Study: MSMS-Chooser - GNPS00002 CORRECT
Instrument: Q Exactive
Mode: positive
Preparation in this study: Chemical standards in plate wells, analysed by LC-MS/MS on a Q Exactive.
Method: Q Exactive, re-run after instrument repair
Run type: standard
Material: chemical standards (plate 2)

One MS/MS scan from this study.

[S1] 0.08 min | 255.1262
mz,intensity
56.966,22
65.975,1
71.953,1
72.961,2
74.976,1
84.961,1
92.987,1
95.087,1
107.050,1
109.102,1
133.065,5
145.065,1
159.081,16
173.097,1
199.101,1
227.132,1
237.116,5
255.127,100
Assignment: Precursor loses H2O to 237.116. Small ions: 133.065 C9H9O+, 109.102 C8H13+.
